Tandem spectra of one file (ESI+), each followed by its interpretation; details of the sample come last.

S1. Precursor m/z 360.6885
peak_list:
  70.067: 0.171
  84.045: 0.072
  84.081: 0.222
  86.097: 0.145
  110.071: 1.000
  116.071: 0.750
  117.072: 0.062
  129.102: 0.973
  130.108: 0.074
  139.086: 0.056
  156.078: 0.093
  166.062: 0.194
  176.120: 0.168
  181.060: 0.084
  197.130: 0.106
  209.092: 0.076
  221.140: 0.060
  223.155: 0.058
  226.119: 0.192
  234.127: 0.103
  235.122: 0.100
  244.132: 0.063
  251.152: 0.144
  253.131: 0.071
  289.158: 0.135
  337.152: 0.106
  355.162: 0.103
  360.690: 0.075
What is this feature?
Fragments with one fitting formula: 116.071 C5H10NO2+, 86.097 C5H12N+, 84.081 C5H10N+, 84.045 C4H6NO+. tR 1.8 min.

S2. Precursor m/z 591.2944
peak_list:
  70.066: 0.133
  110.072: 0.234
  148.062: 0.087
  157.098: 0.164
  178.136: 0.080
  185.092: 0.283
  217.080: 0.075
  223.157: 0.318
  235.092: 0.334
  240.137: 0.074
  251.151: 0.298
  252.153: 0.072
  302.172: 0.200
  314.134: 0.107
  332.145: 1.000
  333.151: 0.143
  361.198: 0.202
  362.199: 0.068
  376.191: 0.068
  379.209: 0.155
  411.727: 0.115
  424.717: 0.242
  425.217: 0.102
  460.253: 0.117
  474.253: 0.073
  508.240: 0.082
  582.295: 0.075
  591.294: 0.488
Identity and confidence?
Fragments with one fitting formula: 70.066 C4H8N+. tR 1.8 min.

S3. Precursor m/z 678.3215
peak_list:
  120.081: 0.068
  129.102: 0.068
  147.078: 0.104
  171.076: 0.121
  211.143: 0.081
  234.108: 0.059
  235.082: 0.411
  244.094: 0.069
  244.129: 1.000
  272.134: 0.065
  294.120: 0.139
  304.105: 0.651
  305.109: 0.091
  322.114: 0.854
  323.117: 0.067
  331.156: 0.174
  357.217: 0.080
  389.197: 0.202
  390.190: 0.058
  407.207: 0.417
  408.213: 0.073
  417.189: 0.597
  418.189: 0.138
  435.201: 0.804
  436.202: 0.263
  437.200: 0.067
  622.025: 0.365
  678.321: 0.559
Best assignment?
Ion formula probably C29H44N9O10+. tR 1.8 min.
Annotated peaks: 120.081: C8H10N+ | 147.078: C5H11N2O3+ | 171.076: C7H11N2O3+ | 678.321: precursor

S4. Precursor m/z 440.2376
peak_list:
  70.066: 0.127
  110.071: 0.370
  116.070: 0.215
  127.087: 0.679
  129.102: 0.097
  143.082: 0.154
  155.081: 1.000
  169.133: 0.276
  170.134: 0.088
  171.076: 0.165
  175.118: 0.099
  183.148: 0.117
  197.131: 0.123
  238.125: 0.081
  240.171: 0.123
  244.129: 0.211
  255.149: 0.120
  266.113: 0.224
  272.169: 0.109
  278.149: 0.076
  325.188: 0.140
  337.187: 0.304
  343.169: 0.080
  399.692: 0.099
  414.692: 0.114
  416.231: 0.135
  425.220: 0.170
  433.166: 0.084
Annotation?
Tentative formulas, best first: C25H34N3O2S+ 0.33. Fragments with one fitting formula: 127.087 C6H11N2O+, 116.070 C5H10NO2+, 70.066 C4H8N+. tR 1.8 min.

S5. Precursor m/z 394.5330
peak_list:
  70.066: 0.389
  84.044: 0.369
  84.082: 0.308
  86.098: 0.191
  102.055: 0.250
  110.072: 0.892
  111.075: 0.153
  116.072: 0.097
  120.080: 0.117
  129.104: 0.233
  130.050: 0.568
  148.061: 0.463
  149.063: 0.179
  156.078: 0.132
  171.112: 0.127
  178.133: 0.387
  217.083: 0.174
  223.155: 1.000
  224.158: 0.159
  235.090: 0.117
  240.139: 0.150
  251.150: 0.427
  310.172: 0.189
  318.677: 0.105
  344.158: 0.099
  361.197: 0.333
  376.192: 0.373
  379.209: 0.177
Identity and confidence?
Fragments with one fitting formula: 130.050 C5H8NO3+, 102.055 C4H8NO2+, 86.098 C5H12N+, 84.082 C5H10N+, 84.044 C4H6NO+, 70.066 C4H8N+. tR 1.8 min.

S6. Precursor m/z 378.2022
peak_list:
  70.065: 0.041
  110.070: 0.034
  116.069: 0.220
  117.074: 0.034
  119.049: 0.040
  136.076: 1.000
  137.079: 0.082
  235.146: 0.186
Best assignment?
Likely Tyr-Val-Pro, CC(C)C(NC(=O)C(N)Cc1ccc(O)cc1)C(=O)N1CCCC1C(=O)O or a close isomer (C19H27N3O5, [M+H]+). Likely class: Carboxylic acids and derivatives. tR 1.8 min.
Annotated peaks: 70.065: C4H8N+ | 136.076: C8H10NO+ | 235.146: C13H19N2O2+
Possible structures for C19H27N3O5 [M+H]+ (probability): Tyr-Val-Pro, CC(C)C(NC(=O)C(N)Cc1ccc(O)cc1)C(=O)N1CCCC1C(=O)O 77% | not listed 23%

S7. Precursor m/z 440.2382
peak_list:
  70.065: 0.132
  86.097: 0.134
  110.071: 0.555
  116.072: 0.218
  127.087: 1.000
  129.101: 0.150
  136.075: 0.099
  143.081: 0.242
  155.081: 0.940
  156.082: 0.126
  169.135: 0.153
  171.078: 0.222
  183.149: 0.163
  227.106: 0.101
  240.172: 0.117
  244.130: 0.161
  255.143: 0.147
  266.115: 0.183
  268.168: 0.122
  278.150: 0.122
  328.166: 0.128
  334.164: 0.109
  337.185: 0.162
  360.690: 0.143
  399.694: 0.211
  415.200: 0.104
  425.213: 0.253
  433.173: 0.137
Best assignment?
Fragments with one fitting formula: 169.135 C9H17N2O+, 116.072 C5H10NO2+, 86.097 C5H12N+, 70.065 C4H8N+. tR 1.9 min.

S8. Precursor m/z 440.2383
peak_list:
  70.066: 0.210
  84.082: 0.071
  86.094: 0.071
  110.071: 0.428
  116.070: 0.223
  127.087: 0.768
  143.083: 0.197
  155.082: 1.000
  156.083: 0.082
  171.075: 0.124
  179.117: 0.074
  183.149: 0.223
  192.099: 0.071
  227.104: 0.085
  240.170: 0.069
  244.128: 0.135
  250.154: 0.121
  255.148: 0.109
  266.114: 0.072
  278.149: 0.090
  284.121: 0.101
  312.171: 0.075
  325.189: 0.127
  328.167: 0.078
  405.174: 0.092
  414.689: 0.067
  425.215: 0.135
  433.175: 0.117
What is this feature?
Fragments with one fitting formula: 116.070 C5H10NO2+, 84.082 C5H10N+, 70.066 C4H8N+. tR 1.9 min.

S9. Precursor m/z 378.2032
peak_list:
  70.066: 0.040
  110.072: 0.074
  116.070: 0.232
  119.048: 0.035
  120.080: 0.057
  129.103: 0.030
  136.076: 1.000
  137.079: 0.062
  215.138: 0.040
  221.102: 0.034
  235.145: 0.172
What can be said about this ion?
Likely Tyr-Val-Pro, CC(C)C(NC(=O)C(N)Cc1ccc(O)cc1)C(=O)N1CCCC1C(=O)O or a close isomer (C19H27N3O5, [M+H]+). Likely class: Carboxylic acids and derivatives. tR 1.9 min.
Annotated peaks: 110.072: C5H8N3+ | 116.070: C5H10NO2+ | 120.080: C8H10N+ | 136.076: C8H10NO+ | 235.145: C13H19N2O2+
Possible structures for C19H27N3O5 [M+H]+ (probability): Tyr-Val-Pro, CC(C)C(NC(=O)C(N)Cc1ccc(O)cc1)C(=O)N1CCCC1C(=O)O 78% | not listed 22%

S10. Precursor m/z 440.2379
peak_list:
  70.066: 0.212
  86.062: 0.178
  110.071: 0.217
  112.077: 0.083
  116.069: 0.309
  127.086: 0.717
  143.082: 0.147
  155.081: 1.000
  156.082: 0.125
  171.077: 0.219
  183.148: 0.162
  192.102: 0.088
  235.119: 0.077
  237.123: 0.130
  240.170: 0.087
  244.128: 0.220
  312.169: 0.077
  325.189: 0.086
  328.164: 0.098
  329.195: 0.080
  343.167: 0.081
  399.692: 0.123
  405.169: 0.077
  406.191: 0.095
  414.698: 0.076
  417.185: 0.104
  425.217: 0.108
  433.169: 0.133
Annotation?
Fragments with one fitting formula: 112.077 C6H10NO+, 70.066 C4H8N+. tR 1.9 min.

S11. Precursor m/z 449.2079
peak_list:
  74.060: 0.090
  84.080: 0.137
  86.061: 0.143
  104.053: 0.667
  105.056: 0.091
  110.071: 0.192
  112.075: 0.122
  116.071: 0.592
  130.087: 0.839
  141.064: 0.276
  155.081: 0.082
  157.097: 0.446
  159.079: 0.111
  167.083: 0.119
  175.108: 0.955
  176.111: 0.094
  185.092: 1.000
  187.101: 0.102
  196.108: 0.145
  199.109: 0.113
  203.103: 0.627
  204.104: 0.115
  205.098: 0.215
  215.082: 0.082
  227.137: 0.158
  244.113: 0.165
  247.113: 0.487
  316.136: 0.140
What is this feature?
[M+H]+ of C18H32N4O7S; a weak lead is CSCCC(NC(=O)C(NC(=O)C(N)C(C)O)C(C)O)C(=O)N1CCCC1C(=O)O or something close to it. Likely class: Carboxylic acids and derivatives. tR 1.9 min.
Annotated peaks: 74.060: C3H8NO+ | 84.080: C5H10N+ | 86.061: C4H8NO+ | 104.053: C4H10NS+ | 110.071: C5H8N3+ | 112.075: C6H10NO+ | 116.071: C5H10NO2+ | 130.087: C6H12NO2+ | 155.081: C7H11N2O2+ | 157.097: C7H13N2O2+ | 167.083: C8H11N2O2+ | 175.108: C7H15N2O3+ | 185.092: C8H13N2O3+ | 187.101: C7H15N4S+ | 196.108: C9H14N3O2+ | 199.109: C9H15N2O3+ | 203.103: C8H15N2O4+ | 205.098: C11H13N2O2+ | 247.113: C10H19N2O3S+
Possible structures for C18H32N4O7S [M+H]+ (probability): CSCCC(NC(=O)C(NC(=O)C(N)C(C)O)C(C)O)C(=O)N1CCCC1C(=O)O 58% | not listed 42%

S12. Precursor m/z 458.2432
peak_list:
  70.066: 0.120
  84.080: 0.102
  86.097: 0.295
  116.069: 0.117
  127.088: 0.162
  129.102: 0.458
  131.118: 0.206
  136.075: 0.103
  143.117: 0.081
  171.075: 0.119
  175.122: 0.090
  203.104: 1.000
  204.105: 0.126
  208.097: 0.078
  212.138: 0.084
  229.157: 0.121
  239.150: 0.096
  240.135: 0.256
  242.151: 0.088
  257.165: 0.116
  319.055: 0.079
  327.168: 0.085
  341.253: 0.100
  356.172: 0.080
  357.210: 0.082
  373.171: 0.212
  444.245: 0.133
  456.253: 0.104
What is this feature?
Fragments with one fitting formula: 127.088 C6H11N2O+, 116.069 C5H10NO2+, 86.097 C5H12N+, 84.080 C5H10N+, 70.066 C4H8N+. tR 1.9 min.

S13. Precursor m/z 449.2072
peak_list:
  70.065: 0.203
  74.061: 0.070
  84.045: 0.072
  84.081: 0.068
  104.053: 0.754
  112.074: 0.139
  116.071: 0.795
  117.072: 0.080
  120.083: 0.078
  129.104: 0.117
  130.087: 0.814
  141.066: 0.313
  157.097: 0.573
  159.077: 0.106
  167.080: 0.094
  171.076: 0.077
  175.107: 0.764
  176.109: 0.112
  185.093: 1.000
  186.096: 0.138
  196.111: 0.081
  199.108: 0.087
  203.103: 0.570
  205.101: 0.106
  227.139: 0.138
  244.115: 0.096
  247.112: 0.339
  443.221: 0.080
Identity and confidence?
[M+H]+ of C18H32N4O7S; a weak lead is CSCCC(NC(=O)C(NC(=O)C(N)C(C)O)C(C)O)C(=O)N1CCCC1C(=O)O or something close to it. tR 2.0 min.
Annotated peaks: 70.065: C4H8N+ | 74.061: C3H8NO+ | 84.045: C4H6NO+ | 84.081: C5H10N+ | 104.053: C4H10NS+ | 116.071: C5H10NO2+ | 120.083: C5H14NS+ | 130.087: C6H12NO2+ | 141.066: C6H9N2O2+ | 157.097: C7H13N2O2+ | 159.077: C6H11N2O3+ | 167.080: C8H11N2O2+ | 171.076: C7H11N2O3+ | 175.107: C7H15N2O3+ | 185.093: C8H13N2O3+ | 199.108: C9H15N2O3+ | 203.103: C8H15N2O4+ | 227.139: C11H19N2O3+ | 247.112: C10H19N2O3S+
Possible structures for C18H32N4O7S [M+H]+ (probability): CSCCC(NC(=O)C(NC(=O)C(N)C(C)O)C(C)O)C(=O)N1CCCC1C(=O)O 58% | not listed 42%

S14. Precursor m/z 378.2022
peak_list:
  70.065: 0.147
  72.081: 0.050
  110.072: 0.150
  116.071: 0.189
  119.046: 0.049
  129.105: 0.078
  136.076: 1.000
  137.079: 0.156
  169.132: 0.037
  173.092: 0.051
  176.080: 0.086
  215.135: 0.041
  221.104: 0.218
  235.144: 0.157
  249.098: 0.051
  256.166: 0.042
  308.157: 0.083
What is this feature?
Likely Tyr-Val-Pro, CC(C)C(NC(=O)C(N)Cc1ccc(O)cc1)C(=O)N1CCCC1C(=O)O or a close isomer (C19H27N3O5, [M+H]+). Likely class: Carboxylic acids and derivatives. tR 2.0 min.
Annotated peaks: 70.065: C4H8N+ | 72.081: C4H10N+ | 110.072: C5H8N3+ | 116.071: C5H10NO2+ | 136.076: C8H10NO+ | 173.092: C7H13N2O3+ | 221.104: C12H15NO3+• | 235.144: C13H19N2O2+ | 256.166: C12H22N3O3+
Possible structures for C19H27N3O5 [M+H]+ (probability): Tyr-Val-Pro, CC(C)C(NC(=O)C(N)Cc1ccc(O)cc1)C(=O)N1CCCC1C(=O)O 75% | not listed 25%

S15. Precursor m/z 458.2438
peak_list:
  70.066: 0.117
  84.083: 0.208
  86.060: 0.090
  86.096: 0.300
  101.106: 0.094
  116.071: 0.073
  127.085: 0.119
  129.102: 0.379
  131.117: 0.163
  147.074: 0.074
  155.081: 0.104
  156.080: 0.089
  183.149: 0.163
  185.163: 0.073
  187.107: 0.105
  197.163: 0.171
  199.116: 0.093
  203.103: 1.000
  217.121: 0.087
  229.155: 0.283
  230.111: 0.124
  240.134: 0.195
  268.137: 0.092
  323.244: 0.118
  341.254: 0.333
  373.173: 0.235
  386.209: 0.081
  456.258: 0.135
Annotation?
Fragments with one fitting formula: 116.071 C5H10NO2+, 101.106 C5H13N2+, 86.096 C5H12N+, 86.060 C4H8NO+, 70.066 C4H8N+. tR 2.0 min.

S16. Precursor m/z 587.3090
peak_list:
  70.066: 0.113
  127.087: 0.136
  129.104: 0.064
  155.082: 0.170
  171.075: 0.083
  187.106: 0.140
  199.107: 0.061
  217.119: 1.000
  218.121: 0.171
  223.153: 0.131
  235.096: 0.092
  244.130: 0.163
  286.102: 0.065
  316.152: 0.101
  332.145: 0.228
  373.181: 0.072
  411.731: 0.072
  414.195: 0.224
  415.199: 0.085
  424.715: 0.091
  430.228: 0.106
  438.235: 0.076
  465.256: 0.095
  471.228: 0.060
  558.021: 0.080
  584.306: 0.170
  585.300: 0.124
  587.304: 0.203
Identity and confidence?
Fragments with one fitting formula: 127.087 C6H11N2O+, 70.066 C4H8N+. tR 2.0 min.

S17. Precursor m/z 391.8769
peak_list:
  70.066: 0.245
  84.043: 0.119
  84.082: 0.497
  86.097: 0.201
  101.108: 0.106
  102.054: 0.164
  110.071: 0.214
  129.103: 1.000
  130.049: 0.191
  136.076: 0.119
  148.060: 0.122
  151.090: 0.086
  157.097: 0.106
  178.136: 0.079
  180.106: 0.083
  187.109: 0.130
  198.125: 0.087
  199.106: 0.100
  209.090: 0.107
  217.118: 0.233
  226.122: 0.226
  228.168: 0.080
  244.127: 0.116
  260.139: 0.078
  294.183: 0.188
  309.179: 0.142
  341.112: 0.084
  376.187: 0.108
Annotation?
Fragments with one fitting formula: 102.054 C4H8NO2+, 101.108 C5H13N2+, 86.097 C5H12N+, 84.082 C5H10N+, 70.066 C4H8N+. tR 2.0 min.

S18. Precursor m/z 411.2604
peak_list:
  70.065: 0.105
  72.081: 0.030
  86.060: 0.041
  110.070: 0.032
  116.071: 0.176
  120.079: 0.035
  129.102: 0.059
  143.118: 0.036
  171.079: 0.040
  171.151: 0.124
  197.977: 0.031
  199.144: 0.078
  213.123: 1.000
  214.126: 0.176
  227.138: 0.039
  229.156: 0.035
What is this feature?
Likely CC(C)C(N)C(=O)NC(C(=O)N1CCCC1C(=O)N1CCCC1C(=O)O)C(C)C or a close isomer (C20H34N4O5, [M+H]+). Likely class: Polypeptides. tR 2.0 min.
Annotated peaks: 70.065: C4H8N+ | 86.060: C4H8NO+ | 116.071: C5H10NO2+ | 199.144: C10H19N2O2+ | 213.123: C10H17N2O3+
Possible structures for C20H34N4O5 [M+H]+ (probability): CC(C)C(N)C(=O)NC(C(=O)N1CCCC1C(=O)N1CCCC1C(=O)O)C(C)C 72% | not listed 28%

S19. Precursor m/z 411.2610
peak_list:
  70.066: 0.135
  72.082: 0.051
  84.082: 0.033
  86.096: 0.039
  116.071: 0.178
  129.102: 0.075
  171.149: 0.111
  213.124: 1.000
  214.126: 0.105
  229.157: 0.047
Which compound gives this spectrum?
Likely CC(C)C(N)C(=O)NC(C(=O)N1CCCC1C(=O)N1CCCC1C(=O)O)C(C)C or a close isomer (C20H34N4O5, [M+H]+). Likely class: Polypeptides. tR 2.1 min.
Annotated peaks: 70.066: C4H8N+ | 72.082: C4H10N+ | 116.071: C5H10NO2+ | 171.149: C9H19N2O+ | 213.124: C10H17N2O3+
Possible structures for C20H34N4O5 [M+H]+ (probability): CC(C)C(N)C(=O)NC(C(=O)N1CCCC1C(=O)N1CCCC1C(=O)O)C(C)C 73% | not listed 27%

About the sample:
Mass spectrometer: impact HD
Preparation in this study: Anaerobic culture in diluted BHI, 48 h; extraction with 50% methanol-water; UltiMate 3000 UPLC, Kinetex C18 column (50x2.1 mm, 1.7 um), Bruker Maxis Impact Q-TOF, ESI positive mode.
Sample: material: culture medium; run type: medium control; medium: diluted BHI; treatment: reference chemical compound mix; setting: anaerobic; time: 48 h; extract: methanol-water (4:1)
Dataset: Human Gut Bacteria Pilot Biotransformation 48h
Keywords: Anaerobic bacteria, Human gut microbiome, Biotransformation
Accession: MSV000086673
